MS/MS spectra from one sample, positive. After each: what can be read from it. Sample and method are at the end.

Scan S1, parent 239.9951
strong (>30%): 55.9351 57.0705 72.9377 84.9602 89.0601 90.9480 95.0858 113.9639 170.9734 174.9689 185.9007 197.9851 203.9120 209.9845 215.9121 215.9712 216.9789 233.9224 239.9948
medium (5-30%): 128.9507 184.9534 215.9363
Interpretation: Likely inorganic or metal-containing ion. Observed at 386 s.

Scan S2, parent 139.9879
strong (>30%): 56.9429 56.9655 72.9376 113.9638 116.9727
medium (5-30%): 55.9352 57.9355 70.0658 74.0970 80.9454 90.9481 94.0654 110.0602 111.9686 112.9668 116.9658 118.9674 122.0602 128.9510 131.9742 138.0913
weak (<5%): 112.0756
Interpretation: Likely inorganic or metal-containing ion. Observed at 386 s.

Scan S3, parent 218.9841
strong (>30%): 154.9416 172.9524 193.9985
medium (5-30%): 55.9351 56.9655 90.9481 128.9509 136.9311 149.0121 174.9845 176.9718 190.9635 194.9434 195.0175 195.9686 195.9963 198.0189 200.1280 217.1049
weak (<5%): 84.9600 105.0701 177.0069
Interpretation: Likely inorganic or metal-containing ion. A better scan would help confirm this. Observed at 386 s.

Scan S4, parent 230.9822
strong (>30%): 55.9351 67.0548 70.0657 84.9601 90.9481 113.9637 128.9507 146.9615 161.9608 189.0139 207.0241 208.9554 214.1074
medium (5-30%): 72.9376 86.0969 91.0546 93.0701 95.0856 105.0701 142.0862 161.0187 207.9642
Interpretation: Likely iron adduct ion: FeC6H9NO5+. Observed at 387 s.

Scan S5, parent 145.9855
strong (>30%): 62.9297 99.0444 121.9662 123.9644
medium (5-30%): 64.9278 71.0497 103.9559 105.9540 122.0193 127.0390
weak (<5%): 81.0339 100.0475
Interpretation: Likely inorganic or metal-containing ion. Observed at 387 s.

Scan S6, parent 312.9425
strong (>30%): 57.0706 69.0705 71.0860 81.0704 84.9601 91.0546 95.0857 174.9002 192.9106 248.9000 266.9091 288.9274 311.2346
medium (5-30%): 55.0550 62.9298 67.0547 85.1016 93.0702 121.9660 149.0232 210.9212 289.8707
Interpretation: Likely inorganic or metal-containing ion. A better scan would help confirm this. Observed at 387 s.

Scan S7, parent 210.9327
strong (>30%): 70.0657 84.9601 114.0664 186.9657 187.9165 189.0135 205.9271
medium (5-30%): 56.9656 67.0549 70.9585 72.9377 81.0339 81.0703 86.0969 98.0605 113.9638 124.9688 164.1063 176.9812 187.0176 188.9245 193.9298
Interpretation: Likely iron adduct ion: FeC7H2NO2Na+. A better scan would help confirm this. Observed at 388 s.

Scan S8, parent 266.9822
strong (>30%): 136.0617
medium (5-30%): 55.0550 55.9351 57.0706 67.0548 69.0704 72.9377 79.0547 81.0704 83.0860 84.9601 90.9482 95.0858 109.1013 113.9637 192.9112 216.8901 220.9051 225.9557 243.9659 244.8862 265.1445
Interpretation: By mass alone: 57.0706 C4H9+, 55.0550 C4H7+. Observed at 388 s.

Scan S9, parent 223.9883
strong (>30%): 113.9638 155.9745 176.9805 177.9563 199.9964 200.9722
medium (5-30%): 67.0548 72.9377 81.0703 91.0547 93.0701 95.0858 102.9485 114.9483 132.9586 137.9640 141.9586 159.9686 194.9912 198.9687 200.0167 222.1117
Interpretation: Likely inorganic or metal-containing ion. A better scan would help confirm this. Observed at 389 s.

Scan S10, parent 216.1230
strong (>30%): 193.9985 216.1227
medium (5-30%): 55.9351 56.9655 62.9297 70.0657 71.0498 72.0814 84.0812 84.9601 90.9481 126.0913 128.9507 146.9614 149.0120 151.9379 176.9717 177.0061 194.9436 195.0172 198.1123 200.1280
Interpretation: Composition C10H18NO4+; not identified further. A better scan would help confirm this. Some main peaks are unassigned, so the spectrum may be mixed. Observed at 389 s.

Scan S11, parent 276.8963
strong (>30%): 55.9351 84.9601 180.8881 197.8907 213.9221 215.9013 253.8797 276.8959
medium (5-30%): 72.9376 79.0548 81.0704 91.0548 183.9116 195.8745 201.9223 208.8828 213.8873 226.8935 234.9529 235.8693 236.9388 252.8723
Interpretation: Likely inorganic or metal-containing ion. Observed at 389 s.

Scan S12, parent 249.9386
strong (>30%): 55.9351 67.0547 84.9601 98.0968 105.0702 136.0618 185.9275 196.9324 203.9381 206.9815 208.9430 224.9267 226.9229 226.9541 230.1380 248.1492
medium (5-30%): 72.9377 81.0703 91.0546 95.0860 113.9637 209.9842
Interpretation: Likely inorganic or metal-containing ion. Observed at 389 s.

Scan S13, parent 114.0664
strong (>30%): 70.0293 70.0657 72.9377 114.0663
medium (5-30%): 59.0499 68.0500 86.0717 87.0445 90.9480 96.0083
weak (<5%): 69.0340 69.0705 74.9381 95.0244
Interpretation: Tentative composition C4H8N3O+. Observed at 390 s.

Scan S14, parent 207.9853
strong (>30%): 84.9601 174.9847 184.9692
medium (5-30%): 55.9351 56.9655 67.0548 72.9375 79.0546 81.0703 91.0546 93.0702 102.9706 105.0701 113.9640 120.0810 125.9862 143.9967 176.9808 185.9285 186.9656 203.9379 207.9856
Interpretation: Likely inorganic or metal-containing ion. A better scan would help confirm this. Observed at 391 s.

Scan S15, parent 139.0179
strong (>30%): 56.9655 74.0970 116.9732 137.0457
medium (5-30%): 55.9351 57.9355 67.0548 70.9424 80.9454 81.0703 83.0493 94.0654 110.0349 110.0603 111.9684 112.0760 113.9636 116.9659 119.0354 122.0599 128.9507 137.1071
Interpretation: Likely inorganic or metal-containing ion. A better scan would help confirm this. Observed at 391 s.

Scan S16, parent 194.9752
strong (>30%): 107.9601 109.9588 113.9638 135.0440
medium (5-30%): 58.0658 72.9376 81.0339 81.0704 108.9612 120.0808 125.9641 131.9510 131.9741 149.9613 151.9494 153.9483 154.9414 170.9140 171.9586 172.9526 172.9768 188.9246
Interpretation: Likely inorganic or metal-containing ion. Observed at 391 s.

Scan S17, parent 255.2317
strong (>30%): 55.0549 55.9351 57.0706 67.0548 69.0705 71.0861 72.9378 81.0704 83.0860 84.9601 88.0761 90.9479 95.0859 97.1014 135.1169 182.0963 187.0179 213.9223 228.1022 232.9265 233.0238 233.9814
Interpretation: Composition C16H31O2+; not identified further. Some main peaks are unassigned, so the spectrum may be mixed. Observed at 392 s.

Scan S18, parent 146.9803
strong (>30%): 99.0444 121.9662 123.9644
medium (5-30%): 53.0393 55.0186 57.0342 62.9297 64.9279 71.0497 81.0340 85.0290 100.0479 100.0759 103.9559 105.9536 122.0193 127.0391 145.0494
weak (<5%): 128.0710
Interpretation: Likely inorganic or metal-containing ion. A better scan would help confirm this. Observed at 392 s.

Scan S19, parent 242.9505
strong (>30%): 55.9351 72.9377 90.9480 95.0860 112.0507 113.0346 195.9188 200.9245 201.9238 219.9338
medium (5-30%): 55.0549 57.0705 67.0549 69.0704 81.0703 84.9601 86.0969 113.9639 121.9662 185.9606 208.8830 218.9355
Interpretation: Unknown. Observed at 392 s.

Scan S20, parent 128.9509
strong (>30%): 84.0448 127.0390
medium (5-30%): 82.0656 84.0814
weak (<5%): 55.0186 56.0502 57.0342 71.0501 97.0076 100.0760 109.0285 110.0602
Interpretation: No annotation. Observed at 393 s.

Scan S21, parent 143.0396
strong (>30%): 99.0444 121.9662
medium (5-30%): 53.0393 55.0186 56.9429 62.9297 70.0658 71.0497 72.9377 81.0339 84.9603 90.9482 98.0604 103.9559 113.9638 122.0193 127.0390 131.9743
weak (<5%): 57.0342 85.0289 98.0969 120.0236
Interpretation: Likely inorganic or metal-containing ion. A better scan would help confirm this. Observed at 393 s.

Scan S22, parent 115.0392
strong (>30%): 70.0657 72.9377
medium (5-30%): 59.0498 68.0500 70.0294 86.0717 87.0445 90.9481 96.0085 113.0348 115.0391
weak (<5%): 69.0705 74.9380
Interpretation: Neutral losses: CO to 87.0445. By mass alone: 87.0445 C4H7O2+, 70.0294 C3H4NO+, 59.0498 C3H7O+. Observed at 394 s.

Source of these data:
Organism: Mus musculus
Acquired on: Q Exactive Plus
Run details: treatment: infected, benznidazole; health: acute Chagas disease; strain: C3H/HeJ; time: 17 days after infection; material: liver; method: C8 column, positive mode, Q Exactive Plus
Study: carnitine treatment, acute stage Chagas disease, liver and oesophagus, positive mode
